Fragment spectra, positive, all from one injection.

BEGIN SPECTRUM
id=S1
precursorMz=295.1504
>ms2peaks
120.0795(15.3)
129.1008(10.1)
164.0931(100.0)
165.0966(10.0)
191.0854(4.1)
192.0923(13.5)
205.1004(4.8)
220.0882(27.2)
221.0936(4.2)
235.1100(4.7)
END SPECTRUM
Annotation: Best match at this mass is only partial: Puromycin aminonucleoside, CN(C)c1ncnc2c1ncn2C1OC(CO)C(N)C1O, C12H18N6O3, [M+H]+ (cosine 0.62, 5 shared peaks). Retention time: 3.9 min.

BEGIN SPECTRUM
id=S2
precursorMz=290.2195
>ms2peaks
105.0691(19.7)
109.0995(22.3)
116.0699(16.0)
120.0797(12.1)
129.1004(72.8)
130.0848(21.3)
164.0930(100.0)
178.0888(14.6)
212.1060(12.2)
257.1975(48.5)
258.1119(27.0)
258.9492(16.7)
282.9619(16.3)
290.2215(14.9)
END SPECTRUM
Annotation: No annotation. Retention time: 5.3 min.

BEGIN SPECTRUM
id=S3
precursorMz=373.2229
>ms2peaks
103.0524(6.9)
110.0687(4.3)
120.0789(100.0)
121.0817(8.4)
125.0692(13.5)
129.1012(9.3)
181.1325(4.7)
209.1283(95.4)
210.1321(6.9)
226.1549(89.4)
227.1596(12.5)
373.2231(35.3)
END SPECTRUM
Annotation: Likely formula C20H28N4O3 ([M+H]+, ion C20H29N4O3+). Likely class: Carboxylic acids and derivatives. Retention time: 3.8 min.
Peaks: 103.0524 C8H7+; 110.0687 C5H8N3+; 120.0789 C8H10N+; 125.0692 C6H9N2O+; 181.1325 C10H17N2O+ loss of C10H12N2O2; 373.2231 precursor

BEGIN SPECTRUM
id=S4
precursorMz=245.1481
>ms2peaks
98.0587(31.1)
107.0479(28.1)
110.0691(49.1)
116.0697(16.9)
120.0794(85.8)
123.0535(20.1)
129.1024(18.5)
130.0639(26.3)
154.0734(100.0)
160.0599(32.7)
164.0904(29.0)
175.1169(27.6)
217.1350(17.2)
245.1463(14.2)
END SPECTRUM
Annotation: Fragments with one fitting formula: 116.0697 C5H10NO2+. Retention time: 3.9 min.

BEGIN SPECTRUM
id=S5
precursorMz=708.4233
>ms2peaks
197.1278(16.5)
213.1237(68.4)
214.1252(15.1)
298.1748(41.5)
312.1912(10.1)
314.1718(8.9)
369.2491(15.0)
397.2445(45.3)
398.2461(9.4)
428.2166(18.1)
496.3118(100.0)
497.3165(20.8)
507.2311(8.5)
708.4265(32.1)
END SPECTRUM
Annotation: [M+H]+ of C34H57N7O9; probably CC(C)C(NC(=O)C(NC(=O)C1CCCN1C(=O)C(N)C(C)O)C(C)C)C(=O)NC(C(=O)N1CCCC1C(=O)N1CCCC1C(=O)O)C(C)C or a near isomer. Likely class: Polypeptides. Retention time: 4.7 min.
Peaks: 197.1278 C10H17N2O2+; 507.2311 C25H35N2O9+; 708.4265 precursor
Candidates for C34H57N7O9 [M+H]+, with the chance of each: 0.72 CC(C)C(NC(=O)C(NC(=O)C1CCCN1C(=O)C(N)C(C)O)C(C)C)C(=O)NC(C(=O)N1CCCC1C(=O)N1CCCC1C(=O)O)C(C)C; 0.28 other

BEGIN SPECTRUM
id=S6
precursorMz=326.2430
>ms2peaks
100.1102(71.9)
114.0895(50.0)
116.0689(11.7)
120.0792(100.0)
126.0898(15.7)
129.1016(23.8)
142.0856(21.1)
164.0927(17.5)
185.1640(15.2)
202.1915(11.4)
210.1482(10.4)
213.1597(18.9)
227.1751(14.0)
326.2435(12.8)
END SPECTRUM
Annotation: Fragments with one fitting formula: 116.0689 C5H10NO2+, 100.1102 C6H14N+. Candidate ion formulas, none certain: C17H32N3O3+, score 0.28; C15H37NO4P+, score 0.14. Retention time: 5.2 min.

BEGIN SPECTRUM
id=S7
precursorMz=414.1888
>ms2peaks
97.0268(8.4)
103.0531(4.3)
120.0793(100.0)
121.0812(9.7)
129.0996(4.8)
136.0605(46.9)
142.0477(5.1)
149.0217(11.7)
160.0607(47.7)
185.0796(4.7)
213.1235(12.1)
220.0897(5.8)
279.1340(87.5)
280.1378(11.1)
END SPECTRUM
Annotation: Tentative composition C19H24N7O4+. Retention time: 3.4 min.
Peaks: 97.0268 C5H5O2+; 103.0531 C8H7+; 120.0793 C8H10N+; 142.0477 C6H8NO3+; 149.0217 C8H5O3+
Candidates for C19H23N7O4 [M+H]+, with the chance of each: 0.18 Nc1ncnc2c1ncn2C1OC(CNC(=O)C(N)Cc2ccccc2)C(O)C1O; 0.13 Nc1ncnc2c1ncn2C1OC(CO)C(NC(=O)C(N)Cc2ccccc2)C1O; 0.11 Nc1ncnc2c1ncn2C1OC(CO)C(O)C1NC(=O)C(N)Cc1ccccc1; 0.58 other

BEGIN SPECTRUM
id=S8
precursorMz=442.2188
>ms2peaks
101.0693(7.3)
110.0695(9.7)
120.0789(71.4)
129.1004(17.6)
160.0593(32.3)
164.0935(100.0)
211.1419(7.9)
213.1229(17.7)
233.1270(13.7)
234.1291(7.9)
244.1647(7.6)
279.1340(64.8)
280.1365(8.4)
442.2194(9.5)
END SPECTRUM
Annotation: [M+H]+ of C21H27N7O4; best candidate, uncertain: CN(C)c1ncnc2c1ncn2C1OC(CO)C(NC(=O)C(N)Cc2ccccc2)C1O. Retention time: 4.0 min.
Peaks: 101.0693 C4H9N2O+; 110.0695 C5H8N3+; 120.0789 C8H10N+; 211.1419 C11H19N2O2+; 233.1270 C13H17N2O2+; 442.2194 precursor
Candidates for C21H27N7O4 [M+H]+, with the chance of each: 0.67 CN(C)c1ncnc2c1ncn2C1OC(CO)C(NC(=O)C(N)Cc2ccccc2)C1O; 0.33 other

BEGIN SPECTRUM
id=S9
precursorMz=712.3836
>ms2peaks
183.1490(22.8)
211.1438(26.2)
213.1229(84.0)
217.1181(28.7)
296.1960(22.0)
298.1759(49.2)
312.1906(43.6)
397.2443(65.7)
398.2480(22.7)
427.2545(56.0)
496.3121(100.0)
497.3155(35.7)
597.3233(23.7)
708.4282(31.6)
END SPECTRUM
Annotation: Likely formula C32H53N7O11 ([M+H]+, ion C32H54N7O11+). Retention time: 4.6 min.
Peaks: 183.1490 C10H19N2O+; 213.1229 C10H17N2O3+

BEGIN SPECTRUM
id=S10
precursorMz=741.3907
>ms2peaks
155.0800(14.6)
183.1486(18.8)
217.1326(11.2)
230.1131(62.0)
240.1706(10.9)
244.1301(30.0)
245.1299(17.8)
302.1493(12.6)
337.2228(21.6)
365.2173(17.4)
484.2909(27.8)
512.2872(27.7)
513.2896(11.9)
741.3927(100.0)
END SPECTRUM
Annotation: Tentatively CCC(C)C(NC(=O)C1CCCN1C(=O)CNC(=O)C1CCCN1C(=O)C(N)Cc1ccccc1)C(=O)N1CCCC1C(=O)NC(CC(N)=O)C(=O)O or a related isomer (C36H52N8O9, [M+H]+). Retention time: 4.9 min.
Peaks: 155.0800 C7H11N2O2+; 183.1486 C10H19N2O+; 217.1326 C13H17N2O+; 741.3927 precursor
Candidates for C36H52N8O9 [M+H]+, with the chance of each: 0.15 CCC(C)C(NC(=O)C1CCCN1C(=O)CNC(=O)C1CCCN1C(=O)C(N)Cc1ccccc1)C(=O)N1CCCC1C(=O)NC(CC(N)=O)C(=O)O; 0.85 other

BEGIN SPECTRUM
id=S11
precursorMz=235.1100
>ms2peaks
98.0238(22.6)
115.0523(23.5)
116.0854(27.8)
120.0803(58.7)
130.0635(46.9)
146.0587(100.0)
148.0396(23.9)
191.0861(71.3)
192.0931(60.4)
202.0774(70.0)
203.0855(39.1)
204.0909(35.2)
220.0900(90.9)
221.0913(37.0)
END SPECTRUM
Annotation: Fragments with one fitting formula: 98.0238 C4H4NO2+. Retention time: 1.6 min.

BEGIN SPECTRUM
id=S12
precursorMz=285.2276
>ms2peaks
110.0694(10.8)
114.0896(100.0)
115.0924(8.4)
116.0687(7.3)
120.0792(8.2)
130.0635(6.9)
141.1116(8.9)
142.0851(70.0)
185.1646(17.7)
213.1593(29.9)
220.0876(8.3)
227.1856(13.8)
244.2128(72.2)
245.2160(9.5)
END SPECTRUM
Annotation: Fragments with one fitting formula: 116.0687 C5H10NO2+. Candidate ion formulas, none certain: C14H29N4O2+, score 0.21. Retention time: 4.5 min.

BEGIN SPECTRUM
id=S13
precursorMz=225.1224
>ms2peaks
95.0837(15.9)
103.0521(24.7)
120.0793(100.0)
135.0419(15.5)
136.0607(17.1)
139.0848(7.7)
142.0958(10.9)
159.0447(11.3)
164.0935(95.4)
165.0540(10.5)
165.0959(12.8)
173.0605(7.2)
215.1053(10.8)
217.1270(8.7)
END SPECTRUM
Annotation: Tentative composition C11H17N2O3+. Retention time: 5.0 min.
Peaks: 95.0837 C7H11+ loss of C4H6N2O3; 103.0521 C8H7+ loss of C3H10N2O3; 120.0793 C8H10N+ loss of C3H7NO3; 135.0419 C8H7O2+ loss of C3H10N2O; 139.0848 C7H11N2O+ loss of C4H6O2; 165.0540 C9H9O3+ loss of C2H8N2
Candidates for C11H13NO3 [M+NH4]+, with the chance of each: 0.19 N-acetylphenylalanine, CC(=O)NC(Cc1ccccc1)C(=O)O; 0.81 other

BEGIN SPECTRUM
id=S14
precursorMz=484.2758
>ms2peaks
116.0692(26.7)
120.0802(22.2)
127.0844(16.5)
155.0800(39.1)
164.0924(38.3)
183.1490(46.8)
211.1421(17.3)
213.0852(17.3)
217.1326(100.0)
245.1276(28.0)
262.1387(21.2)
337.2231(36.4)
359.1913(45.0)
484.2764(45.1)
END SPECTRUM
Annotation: Fragments with one fitting formula: 120.0802 C8H10N+, 116.0692 C5H10NO2+. Often a marker: 120.0802 (phenylalanine immonium); isomers are possible. Retention time: 4.7 min.

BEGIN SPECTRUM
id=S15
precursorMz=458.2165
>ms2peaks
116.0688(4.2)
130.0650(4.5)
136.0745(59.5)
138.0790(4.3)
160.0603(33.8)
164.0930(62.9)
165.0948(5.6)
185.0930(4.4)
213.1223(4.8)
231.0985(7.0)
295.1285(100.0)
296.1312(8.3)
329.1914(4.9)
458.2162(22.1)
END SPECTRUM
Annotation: [M+H]+ of C21H27N7O5; best candidate, uncertain: CN(C)c1ncnc2c1ncn2C1OC(CO)C(NC(=O)C(N)Cc2ccc(O)cc2)C1O. Retention time: 3.6 min.
Peaks: 116.0688 C5H10NO2+; 130.0650 C9H8N+; 136.0745 C8H10NO+; 213.1223 C10H17N2O3+
Candidates for C21H27N7O5 [M+H]+, with the chance of each: 0.69 CN(C)c1ncnc2c1ncn2C1OC(CO)C(NC(=O)C(N)Cc2ccc(O)cc2)C1O; 0.31 other

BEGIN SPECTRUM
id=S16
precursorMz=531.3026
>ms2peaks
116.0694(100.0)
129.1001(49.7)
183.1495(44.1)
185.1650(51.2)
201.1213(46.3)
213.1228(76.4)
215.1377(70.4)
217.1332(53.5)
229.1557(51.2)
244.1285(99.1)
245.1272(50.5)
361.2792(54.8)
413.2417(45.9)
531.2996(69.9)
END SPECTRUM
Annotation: Fragments with one fitting formula: 116.0694 C5H10NO2+. Retention time: 5.2 min.

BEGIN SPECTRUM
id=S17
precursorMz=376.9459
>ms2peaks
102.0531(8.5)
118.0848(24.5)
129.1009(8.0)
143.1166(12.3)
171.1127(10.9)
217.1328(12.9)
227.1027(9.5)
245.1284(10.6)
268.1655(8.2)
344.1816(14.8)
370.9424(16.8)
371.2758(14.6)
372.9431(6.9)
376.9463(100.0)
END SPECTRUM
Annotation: Fragments with one fitting formula: 118.0848 C5H12NO2+, 102.0531 C4H8NO2+. Retention time: 5.3 min.

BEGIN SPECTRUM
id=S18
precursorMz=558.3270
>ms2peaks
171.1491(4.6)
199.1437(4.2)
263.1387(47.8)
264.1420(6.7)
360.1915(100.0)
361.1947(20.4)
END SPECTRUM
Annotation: [M+H]+ of C29H43N5O6; probably CC(C)C(N)C(=O)NC(C(=O)N1CCCC1C(=O)N1CCCC1C(=O)NC(Cc1ccccc1)C(=O)O)C(C)C or a near isomer. Likely class: Polypeptides. Retention time: 5.1 min.
Peaks: 171.1491 C9H19N2O+; 199.1437 C10H19N2O2+; 360.1915 C19H26N3O4+ loss of C10H18N2O2
Candidates for C29H43N5O6 [M+H]+, with the chance of each: 0.79 CC(C)C(N)C(=O)NC(C(=O)N1CCCC1C(=O)N1CCCC1C(=O)NC(Cc1ccccc1)C(=O)O)C(C)C; 0.21 other

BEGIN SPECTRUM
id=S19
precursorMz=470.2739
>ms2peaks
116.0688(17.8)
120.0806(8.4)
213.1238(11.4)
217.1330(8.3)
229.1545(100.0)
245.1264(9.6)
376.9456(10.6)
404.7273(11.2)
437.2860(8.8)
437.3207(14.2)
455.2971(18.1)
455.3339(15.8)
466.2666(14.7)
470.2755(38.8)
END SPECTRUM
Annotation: Fragments with one fitting formula: 116.0688 C5H10NO2+. Retention time: 5.4 min.

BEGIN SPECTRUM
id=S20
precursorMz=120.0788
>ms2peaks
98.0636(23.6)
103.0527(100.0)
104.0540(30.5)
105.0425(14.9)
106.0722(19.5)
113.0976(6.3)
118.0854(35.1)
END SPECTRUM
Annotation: Mass differences fit NH3 to 103.0527. Retention time: 3.3 min.

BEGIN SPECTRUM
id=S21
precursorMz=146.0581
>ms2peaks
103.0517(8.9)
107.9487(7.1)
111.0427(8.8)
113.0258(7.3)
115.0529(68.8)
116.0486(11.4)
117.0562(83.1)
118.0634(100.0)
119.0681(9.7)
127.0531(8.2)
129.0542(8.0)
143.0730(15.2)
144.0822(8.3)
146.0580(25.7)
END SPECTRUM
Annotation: Tentative composition C9H8NO+. May be an in-source fragment. Retention time: 1.7 min.
Peaks: 103.0517 C8H7+ loss of HNCO; 116.0486 C8H6N+ loss of CH2O; 118.0634 C8H8N+ loss of CO; 146.0580 precursor

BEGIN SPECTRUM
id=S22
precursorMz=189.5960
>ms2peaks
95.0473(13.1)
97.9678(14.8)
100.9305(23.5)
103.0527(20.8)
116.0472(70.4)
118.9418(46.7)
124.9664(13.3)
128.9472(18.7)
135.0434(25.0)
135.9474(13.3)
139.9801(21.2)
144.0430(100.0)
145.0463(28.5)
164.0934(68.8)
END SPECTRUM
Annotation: No confident match or formula. Retention time: 3.6 min.

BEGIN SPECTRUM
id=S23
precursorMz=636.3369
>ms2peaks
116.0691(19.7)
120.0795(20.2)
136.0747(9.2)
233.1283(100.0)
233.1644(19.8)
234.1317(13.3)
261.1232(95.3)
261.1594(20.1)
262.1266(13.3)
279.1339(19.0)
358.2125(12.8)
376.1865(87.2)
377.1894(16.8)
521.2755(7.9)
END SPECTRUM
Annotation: Likely formula C34H45N5O7 ([M+H]+, ion C34H46N5O7+). This scan alone may not settle the call. Retention time: 5.3 min.
Peaks: 116.0691 C5H10NO2+; 120.0795 C8H10N+; 136.0747 C8H10NO+; 233.1644 C14H21N2O+; 521.2755 C29H37N4O5+ loss of C5H9NO2
Candidates for C34H45N5O7 [M+H]+, with the chance of each: 0.05 CC(C)CC(NC(=O)C(N)Cc1ccccc1)C(=O)N1CCCC1C(=O)NC(Cc1ccc(O)cc1)C(=O)N1CCCC1C(=O)O (in silico); 0.05 CCC(C)C(NC(=O)C(N)Cc1ccccc1)C(=O)N1CCCC1C(=O)NC(Cc1ccc(O)cc1)C(=O)N1CCCC1C(=O)O (in silico); 0.90 other

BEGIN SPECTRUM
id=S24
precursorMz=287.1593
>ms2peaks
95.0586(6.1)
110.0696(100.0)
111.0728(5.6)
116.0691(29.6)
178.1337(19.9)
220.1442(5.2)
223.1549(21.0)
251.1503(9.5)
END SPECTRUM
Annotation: Fragments with one fitting formula: 116.0691 C5H10NO2+. Retention time: 4.6 min.

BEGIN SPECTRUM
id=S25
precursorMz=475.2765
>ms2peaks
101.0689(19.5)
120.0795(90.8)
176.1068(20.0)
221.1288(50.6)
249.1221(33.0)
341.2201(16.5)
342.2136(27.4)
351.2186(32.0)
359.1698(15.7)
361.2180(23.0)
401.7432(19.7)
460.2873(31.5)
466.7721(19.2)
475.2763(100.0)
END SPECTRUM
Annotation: Fragments with one fitting formula: 101.0689 C4H9N2O+. Retention time: 4.6 min.

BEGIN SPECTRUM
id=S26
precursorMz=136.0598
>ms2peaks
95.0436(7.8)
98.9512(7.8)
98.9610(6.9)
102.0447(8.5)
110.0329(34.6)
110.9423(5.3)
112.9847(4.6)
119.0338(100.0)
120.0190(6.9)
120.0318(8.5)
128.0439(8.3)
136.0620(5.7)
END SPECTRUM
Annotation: Tentative composition C4H10NO4+. This scan alone may not settle the call. Retention time: 3.3 min.
Peaks: 119.0338 C4H7O4+ loss of NH3

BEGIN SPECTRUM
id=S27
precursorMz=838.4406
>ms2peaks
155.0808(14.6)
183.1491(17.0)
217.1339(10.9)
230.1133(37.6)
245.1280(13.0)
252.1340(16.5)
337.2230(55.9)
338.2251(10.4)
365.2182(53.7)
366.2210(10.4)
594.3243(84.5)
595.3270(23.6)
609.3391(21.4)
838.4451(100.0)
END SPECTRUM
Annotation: Tentatively CCC(C)C(NC(=O)C1CCCN1C(=O)CNC(=O)C1CCCN1C(=O)C(Cc1ccccc1)NC(=O)C1CCCN1)C(=O)N1CCCC1C(=O)NC(CC(N)=O)C(=O)O or a related isomer (C41H59N9O10, [M+H]+). Likely class: Peptidomimetics. Retention time: 5.0 min.
Peaks: 155.0808 C7H11N2O2+; 183.1491 C10H19N2O+; 217.1339 C13H17N2O+; 838.4451 precursor
Candidates for C41H59N9O10 [M+H]+, with the chance of each: 0.52 CCC(C)C(NC(=O)C1CCCN1C(=O)CNC(=O)C1CCCN1C(=O)C(Cc1ccccc1)NC(=O)C1CCCN1)C(=O)N1CCCC1C(=O)NC(CC(N)=O)C(=O)O; 0.05 CC(C)CC(NC(=O)C1CCCN1C(=O)CNC(=O)C1CCCN1C(=O)C(Cc1ccccc1)NC(=O)C1CCCN1)C(=O)N1CCCC1C(=O)NC(CC(N)=O)C(=O)O (in silico); 0.43 other

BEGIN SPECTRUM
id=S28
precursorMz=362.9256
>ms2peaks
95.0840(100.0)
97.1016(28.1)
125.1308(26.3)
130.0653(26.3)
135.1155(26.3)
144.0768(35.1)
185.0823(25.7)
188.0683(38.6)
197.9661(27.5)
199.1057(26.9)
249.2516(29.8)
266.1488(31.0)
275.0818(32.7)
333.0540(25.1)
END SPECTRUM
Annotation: Fragments with one fitting formula: 125.1308 C9H17+, 97.1016 C7H13+. Retention time: 1.6 min.

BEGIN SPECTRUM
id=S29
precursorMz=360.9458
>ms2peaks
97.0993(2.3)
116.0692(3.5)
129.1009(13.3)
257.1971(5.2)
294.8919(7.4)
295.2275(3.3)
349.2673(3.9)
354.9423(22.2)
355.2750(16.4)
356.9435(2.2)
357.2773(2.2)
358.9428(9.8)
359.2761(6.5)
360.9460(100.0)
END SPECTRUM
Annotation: Fragments with one fitting formula: 116.0692 C5H10NO2+, 97.0993 C7H13+. Retention time: 5.2 min.

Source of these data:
Organism or sample type: Xenorhabdus
Instrument: impact
Preparation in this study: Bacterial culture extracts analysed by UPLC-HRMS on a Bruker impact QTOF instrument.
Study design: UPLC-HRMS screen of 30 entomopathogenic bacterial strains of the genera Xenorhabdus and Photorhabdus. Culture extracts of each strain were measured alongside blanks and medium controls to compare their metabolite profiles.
Title: Xenorhabdus Photorhabdus GoetheUni
Keywords: Xenorhabdus, Photorhabus
